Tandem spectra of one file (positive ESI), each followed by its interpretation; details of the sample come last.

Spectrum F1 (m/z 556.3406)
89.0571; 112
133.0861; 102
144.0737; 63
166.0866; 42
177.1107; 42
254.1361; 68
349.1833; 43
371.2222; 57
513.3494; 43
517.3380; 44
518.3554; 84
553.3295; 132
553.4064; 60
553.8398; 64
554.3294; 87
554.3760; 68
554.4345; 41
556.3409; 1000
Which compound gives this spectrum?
By mass alone: 166.0866 C9H12NO2+, 133.0861 C6H13O3+. Formula: undetermined. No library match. Elutes at 408 s.

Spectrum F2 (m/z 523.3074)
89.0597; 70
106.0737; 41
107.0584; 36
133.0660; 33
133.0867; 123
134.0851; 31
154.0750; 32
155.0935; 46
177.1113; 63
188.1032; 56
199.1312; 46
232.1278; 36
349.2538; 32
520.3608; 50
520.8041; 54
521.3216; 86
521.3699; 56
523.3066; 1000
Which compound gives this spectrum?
By mass alone: 89.0597 C4H9O2+. Formula: undetermined. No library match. Elutes at 408 s.

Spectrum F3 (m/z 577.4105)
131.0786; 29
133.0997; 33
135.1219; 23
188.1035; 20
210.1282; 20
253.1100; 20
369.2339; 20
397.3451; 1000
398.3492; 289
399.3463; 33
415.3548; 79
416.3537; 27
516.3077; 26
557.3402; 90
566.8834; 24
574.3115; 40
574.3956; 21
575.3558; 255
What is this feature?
Losses from the precursor: C6H12O6 to 397.3451. Ion formula probably C34H57O7+. A better scan would help confirm this. Elutes at 409 s.
Candidates for C34H56O7 [M+H]+, with the chance of each: 10% CC1CCC2(CC3CC4C5CCC6CC(OC7OC(CO)C(O)C(O)C7O)CCC6(C)C5CCC4(C)C3C2C)OC1 | 9% CC(C)C(C)CCC(C)C1CCC2C3CC=C4CC(OC5OC(CO)C(O)C(O)C5O)CCC4(C)C3C(=O)CC12C | 81% something else

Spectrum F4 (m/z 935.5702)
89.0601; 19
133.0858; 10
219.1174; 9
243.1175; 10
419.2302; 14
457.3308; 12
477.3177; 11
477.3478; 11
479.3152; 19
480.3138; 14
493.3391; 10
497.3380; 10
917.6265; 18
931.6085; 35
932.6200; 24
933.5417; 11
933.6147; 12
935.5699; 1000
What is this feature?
By mass alone: 133.0858 C6H13O3+, 89.0601 C4H9O2+. Formula: undetermined. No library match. Elutes at 409 s.

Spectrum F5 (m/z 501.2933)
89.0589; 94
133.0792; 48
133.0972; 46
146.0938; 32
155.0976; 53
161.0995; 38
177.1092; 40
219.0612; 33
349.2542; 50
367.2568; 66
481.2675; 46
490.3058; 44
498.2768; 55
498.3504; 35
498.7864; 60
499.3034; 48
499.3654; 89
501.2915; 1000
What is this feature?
By mass alone: 133.0972 C5H13N2O2+, 89.0589 C4H9O2+. Formula: undetermined. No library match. Elutes at 409 s.

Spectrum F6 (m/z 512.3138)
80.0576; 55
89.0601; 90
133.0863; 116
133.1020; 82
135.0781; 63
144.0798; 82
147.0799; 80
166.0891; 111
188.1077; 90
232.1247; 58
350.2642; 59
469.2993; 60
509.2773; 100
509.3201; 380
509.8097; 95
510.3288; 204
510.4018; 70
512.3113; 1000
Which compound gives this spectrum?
By mass alone: 144.0798 C10H10N+, 133.0863 C6H13O3+, 89.0601 C4H9O2+. Formula: undetermined. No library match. Elutes at 410 s.

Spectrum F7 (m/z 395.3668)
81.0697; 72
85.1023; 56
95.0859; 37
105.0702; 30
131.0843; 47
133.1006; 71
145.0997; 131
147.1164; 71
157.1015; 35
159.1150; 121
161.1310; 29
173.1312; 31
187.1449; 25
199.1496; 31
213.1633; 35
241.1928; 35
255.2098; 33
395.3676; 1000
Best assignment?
Ion formula probably C29H47+. Elutes at 413 s.

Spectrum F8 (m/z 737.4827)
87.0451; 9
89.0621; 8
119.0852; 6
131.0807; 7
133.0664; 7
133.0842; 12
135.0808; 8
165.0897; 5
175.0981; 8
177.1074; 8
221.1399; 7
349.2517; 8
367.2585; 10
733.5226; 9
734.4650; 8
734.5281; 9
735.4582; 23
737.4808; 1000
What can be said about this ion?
By mass alone: 135.0808 C9H11O+, 131.0807 C5H11N2O2+, 119.0852 C9H11+. Formula: undetermined. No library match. Elutes at 414 s.

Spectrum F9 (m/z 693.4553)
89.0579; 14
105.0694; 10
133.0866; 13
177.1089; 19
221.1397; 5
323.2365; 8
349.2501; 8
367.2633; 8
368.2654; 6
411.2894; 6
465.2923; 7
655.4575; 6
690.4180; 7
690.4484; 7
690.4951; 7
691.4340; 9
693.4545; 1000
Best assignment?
Ion formula probably C34H70KO11+. This ion alone may not settle the call. Elutes at 415 s.

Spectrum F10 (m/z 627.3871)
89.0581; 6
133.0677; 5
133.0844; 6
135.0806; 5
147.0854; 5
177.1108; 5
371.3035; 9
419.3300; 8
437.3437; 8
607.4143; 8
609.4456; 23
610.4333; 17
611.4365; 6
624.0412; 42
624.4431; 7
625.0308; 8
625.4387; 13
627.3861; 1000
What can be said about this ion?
Ion formula probably C35H56NaO8+. Elutes at 418 s.

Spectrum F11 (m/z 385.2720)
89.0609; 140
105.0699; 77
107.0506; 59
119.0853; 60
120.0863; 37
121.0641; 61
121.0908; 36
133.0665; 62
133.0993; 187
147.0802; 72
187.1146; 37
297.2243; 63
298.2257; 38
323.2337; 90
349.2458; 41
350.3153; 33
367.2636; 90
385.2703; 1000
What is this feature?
By mass alone: 119.0853 C9H11+, 105.0699 C8H9+. Formula: undetermined. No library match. Elutes at 423 s.

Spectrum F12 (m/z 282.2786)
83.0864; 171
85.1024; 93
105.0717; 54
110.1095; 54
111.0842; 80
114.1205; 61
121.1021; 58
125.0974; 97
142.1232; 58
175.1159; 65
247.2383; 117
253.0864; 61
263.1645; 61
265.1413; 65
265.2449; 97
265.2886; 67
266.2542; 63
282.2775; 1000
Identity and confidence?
The ion is C18H36NO+. Elutes at 424 s.

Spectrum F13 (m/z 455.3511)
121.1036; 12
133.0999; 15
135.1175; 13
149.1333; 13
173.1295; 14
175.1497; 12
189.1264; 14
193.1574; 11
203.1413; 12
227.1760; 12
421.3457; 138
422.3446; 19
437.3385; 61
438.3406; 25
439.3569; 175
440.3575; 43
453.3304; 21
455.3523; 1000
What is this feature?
Losses from the precursor: H2O to 437.3385. The ion is C30H47O3+. A better scan would help confirm this. Elutes at 426 s.

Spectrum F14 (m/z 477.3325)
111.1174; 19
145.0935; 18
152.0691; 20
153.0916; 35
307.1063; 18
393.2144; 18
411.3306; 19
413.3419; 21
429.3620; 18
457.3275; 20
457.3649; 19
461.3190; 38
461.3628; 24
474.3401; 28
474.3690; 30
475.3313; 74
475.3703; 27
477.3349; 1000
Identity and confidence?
Ion formula probably C30H46NaO3+. A better scan would help confirm this. Elutes at 426 s.

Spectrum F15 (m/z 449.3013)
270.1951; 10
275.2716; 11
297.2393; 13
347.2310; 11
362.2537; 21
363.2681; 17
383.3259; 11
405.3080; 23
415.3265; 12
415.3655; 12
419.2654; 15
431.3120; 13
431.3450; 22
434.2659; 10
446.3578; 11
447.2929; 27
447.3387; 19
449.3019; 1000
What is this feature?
Ion formula probably C28H42NaO3+. This ion alone may not settle the call. Elutes at 427 s.

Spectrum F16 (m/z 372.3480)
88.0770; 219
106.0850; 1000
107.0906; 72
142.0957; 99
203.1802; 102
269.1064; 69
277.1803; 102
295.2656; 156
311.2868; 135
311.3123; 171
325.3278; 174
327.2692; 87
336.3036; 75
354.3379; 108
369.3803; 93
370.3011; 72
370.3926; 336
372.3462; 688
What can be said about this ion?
Losses from the precursor: H2O to 354.3379. Ion formula probably C22H46NO3+. Elutes at 428 s.

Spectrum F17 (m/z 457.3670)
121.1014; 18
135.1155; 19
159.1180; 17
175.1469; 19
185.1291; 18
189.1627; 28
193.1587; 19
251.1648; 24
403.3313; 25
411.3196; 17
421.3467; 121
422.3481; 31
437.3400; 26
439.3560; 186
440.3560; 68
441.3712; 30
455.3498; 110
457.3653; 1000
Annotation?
Losses from the precursor: H2O to 439.3560, 2 H2O to 421.3467. The ion is C30H49O3+. A better scan would help confirm this. Elutes at 429 s.

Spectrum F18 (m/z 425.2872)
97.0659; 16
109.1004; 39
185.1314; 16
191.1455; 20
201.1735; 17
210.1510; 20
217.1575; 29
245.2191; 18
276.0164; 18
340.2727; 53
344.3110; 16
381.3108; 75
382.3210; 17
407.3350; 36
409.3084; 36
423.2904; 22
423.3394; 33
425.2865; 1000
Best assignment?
Ion formula probably C22H42NaO6+. Elutes at 429 s.

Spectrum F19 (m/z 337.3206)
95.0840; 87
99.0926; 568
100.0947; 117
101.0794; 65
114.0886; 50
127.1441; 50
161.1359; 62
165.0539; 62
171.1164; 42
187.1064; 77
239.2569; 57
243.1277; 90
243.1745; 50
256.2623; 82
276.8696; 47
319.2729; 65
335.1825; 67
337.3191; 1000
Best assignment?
Ion formula probably C21H41N2O+. A better scan would help confirm this. Elutes at 430 s.

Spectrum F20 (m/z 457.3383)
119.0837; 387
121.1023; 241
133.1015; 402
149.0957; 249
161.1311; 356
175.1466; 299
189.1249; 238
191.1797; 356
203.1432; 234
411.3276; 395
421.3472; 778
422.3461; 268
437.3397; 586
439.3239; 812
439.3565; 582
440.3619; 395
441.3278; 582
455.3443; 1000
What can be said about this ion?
By mass alone: 149.0957 C10H13O+, 133.1015 C10H13+. Formula: undetermined. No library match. Elutes at 430 s.

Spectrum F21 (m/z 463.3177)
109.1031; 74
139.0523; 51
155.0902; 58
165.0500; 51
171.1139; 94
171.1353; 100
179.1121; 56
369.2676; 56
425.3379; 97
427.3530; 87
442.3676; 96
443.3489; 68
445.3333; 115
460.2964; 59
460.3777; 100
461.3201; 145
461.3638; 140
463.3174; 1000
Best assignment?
Ion formula probably C29H44NaO3+. This ion alone may not settle the call. Elutes at 433 s.

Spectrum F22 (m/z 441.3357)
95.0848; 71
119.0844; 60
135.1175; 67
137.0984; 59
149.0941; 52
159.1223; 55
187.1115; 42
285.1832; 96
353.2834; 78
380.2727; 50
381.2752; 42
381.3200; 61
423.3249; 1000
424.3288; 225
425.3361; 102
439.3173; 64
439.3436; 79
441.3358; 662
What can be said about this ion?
Losses from the precursor: H2O to 423.3249. C29H45O3+; most likely C29H44O3 as [M+H]+. No structure assigned. Elutes at 434 s.

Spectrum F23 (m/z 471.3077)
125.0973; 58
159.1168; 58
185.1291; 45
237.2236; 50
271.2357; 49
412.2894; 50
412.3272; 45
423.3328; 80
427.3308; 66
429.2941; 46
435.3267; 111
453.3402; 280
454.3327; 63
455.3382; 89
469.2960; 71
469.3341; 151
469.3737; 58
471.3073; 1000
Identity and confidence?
By mass alone: 159.1168 C12H15+. Formula: undetermined. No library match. Elutes at 435 s.

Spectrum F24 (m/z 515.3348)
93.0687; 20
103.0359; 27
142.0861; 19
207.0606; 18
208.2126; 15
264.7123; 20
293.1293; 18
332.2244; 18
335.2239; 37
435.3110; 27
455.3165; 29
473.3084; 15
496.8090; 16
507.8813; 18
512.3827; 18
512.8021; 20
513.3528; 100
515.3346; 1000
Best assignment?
Ion formula probably C29H48NaO6+. A better scan would help confirm this. Elutes at 435 s.

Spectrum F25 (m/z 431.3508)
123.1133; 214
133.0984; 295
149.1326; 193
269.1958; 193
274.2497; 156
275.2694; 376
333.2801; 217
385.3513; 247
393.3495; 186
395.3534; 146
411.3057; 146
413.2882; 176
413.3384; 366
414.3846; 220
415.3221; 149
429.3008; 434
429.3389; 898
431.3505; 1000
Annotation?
Losses from the precursor: H2O to 413.3384. The ion is C28H47O3+. A better scan would help confirm this. Elutes at 436 s.
